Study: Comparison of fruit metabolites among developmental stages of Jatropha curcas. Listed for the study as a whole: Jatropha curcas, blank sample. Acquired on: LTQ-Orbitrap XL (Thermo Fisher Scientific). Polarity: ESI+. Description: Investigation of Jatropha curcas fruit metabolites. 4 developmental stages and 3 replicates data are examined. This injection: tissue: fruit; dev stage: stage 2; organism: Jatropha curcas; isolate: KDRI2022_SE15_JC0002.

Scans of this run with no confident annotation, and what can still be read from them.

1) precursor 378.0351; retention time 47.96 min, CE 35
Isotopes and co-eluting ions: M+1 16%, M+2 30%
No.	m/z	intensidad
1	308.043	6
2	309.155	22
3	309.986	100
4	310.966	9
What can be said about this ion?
Reads as inorganic or metal-containing ion.

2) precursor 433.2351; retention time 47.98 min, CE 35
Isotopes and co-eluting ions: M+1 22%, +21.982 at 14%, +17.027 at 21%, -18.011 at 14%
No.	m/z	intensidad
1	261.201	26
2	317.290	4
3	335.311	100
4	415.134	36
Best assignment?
Ion formula probably C21H38O7P+. A better scan would help confirm this. Some main peaks are unassigned, so the spectrum may be mixed.

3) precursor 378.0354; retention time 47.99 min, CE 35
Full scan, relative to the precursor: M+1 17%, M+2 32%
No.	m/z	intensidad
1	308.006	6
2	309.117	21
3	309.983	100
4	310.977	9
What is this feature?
Reads as inorganic or metal-containing ion. A better scan would help confirm this.

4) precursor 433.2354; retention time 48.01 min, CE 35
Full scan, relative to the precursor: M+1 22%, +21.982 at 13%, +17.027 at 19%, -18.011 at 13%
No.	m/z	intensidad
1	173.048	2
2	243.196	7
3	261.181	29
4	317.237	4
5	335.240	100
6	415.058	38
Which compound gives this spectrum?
Ion formula probably C21H38O7P+. A better scan would help confirm this.

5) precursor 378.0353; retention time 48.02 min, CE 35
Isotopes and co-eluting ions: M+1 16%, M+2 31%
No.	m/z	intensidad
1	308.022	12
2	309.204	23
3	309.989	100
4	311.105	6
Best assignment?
Reads as inorganic or metal-containing ion. A better scan would help confirm this.

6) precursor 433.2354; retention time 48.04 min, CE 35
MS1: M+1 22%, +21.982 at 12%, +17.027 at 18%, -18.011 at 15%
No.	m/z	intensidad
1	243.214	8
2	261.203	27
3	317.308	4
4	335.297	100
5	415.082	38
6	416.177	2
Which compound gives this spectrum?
Ion formula probably C21H38O7P+. A better scan would help confirm this. Some main peaks are unassigned, so the spectrum may be mixed.

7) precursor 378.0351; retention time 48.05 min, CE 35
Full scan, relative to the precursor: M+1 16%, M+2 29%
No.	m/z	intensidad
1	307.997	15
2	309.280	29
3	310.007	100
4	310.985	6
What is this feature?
Reads as inorganic or metal-containing ion. A better scan would help confirm this.

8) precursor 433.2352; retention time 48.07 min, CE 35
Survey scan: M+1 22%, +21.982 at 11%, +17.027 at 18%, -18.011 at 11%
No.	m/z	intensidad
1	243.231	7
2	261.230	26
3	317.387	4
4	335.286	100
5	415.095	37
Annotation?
Ion formula probably C21H38O7P+. A better scan would help confirm this. Some main peaks are unassigned, so the spectrum may be mixed.

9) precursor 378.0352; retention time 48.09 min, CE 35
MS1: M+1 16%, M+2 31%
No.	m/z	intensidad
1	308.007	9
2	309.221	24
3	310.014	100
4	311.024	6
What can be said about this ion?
Reads as inorganic or metal-containing ion. A better scan would help confirm this.

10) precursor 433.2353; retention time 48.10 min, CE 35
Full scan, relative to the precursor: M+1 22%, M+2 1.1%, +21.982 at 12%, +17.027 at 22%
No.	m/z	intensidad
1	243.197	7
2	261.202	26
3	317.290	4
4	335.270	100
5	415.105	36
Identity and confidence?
Ion formula probably C21H38O7P+. A better scan would help confirm this. Some main peaks are unassigned, so the spectrum may be mixed.

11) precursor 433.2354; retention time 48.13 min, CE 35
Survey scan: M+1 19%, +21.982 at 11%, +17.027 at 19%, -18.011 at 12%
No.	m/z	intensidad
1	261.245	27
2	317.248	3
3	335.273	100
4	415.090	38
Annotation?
Ion formula probably C21H38O7P+. A better scan would help confirm this. Some main peaks are unassigned, so the spectrum may be mixed.

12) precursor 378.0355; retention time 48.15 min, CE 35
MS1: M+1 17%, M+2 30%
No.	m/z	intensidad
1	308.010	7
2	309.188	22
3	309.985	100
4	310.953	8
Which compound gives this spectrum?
Reads as inorganic or metal-containing ion. A better scan would help confirm this.

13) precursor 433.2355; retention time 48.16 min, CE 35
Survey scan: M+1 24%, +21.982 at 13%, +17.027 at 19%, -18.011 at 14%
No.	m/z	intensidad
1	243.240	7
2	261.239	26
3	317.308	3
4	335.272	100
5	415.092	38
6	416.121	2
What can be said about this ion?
Ion formula probably C21H38O7P+. A better scan would help confirm this. Some main peaks are unassigned, so the spectrum may be mixed.

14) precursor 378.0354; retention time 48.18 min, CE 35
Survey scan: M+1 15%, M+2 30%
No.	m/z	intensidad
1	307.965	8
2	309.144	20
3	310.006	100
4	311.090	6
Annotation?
Reads as inorganic or metal-containing ion. A better scan would help confirm this.

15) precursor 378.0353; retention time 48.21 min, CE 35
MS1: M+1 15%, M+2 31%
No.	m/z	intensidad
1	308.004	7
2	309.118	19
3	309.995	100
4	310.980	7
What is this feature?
Reads as inorganic or metal-containing ion. A better scan would help confirm this.
